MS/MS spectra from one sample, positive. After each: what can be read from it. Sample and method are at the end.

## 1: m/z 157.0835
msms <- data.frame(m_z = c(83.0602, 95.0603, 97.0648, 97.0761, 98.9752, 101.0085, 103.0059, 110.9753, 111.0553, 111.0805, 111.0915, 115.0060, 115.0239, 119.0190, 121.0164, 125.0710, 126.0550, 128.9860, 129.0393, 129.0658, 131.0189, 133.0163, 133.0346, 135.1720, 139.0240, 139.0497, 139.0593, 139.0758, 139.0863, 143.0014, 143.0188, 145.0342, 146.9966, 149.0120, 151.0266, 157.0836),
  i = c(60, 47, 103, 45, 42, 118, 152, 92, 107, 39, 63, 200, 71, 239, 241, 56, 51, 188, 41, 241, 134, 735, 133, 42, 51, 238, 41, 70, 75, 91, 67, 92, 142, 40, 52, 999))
Fragments with one fitting formula: 129.0658 C5H9N2O2+, 126.0550 C6H8NO2+, 125.0710 C6H9N2O+, 111.0915 C6H11N2+, 111.0553 C5H7N2O+, 97.0761 C5H9N2+, 95.0603 C5H7N2+, 83.0602 C4H7N2+. RT = 19 s

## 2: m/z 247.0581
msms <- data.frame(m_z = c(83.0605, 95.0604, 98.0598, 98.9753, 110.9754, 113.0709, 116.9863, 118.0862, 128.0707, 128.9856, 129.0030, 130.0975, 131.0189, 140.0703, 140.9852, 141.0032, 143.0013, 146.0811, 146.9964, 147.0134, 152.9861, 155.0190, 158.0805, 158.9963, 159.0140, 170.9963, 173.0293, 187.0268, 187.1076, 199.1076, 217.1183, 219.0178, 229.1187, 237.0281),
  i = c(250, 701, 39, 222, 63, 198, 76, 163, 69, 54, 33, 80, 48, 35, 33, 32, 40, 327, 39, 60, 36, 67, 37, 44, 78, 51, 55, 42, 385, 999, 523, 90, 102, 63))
Fragments with one fitting formula: 130.0975 C5H12N3O+, 128.0707 C6H10NO2+, 118.0862 C5H12NO2+, 113.0709 C5H9N2O+, 95.0604 C5H7N2+, 83.0605 C4H7N2+. RT = 21 s

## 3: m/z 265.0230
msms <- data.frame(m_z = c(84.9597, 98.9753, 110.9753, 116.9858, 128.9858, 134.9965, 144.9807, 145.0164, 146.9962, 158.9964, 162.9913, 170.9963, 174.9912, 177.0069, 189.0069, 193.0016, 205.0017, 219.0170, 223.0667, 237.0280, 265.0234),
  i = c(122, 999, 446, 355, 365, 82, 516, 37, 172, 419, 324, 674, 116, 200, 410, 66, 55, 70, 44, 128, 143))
Reads as calcium adduct ion (CaC7H13O8+). RT = 21 s

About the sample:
Species named by the depositors: Homo sapiens
MS platform: Q Exactive
Preparation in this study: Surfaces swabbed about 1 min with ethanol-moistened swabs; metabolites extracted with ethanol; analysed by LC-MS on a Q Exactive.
Setting: house
Extract: ethanol
Material: surface swab
Data set: Homechem LCMS data
Keywords: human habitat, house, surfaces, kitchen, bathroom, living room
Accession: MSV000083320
